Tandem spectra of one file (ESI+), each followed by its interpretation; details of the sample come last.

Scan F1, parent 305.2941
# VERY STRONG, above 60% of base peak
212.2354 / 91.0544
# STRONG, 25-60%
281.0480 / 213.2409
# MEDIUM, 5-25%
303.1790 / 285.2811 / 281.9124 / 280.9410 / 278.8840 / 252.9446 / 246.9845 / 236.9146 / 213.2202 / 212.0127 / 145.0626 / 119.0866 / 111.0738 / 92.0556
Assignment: Small ions: 119.0866 C9H11+, 91.0544 C7H7+. Retention time: 5.9 min.

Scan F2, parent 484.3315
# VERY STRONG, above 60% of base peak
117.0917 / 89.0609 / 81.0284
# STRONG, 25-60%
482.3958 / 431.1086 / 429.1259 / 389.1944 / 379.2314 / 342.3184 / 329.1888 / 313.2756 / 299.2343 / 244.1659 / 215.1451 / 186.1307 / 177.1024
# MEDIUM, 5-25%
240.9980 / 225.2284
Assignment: Small ions: 117.0917 C6H13O2+, 89.0609 C4H9O2+. Retention time: 6.6 min.

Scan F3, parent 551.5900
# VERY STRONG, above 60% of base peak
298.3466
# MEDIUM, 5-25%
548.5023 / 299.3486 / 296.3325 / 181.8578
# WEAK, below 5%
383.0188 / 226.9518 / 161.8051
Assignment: Tentative formulas, best first: C36H75N2O+ 0.21. Retention time: 9.4 min.

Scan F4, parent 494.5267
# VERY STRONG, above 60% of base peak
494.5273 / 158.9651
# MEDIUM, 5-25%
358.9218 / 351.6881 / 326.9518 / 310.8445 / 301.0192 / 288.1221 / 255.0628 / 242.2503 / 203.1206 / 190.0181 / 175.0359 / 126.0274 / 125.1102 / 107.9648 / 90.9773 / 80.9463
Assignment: Unknown. Retention time: 9.8 min.

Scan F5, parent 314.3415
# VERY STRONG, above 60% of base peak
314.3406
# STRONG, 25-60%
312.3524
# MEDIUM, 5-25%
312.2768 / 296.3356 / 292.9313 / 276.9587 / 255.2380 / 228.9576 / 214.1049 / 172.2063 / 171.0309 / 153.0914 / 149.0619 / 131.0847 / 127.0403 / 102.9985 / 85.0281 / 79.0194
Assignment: Small ions: 172.2063 C11H26N+, 85.0281 C4H5O2+. Retention time: 6.5 min.

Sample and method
Acquired on: impact
Run type: blank
Method: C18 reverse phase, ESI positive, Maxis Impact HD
Dataset: Malawi Legume Study
Accession: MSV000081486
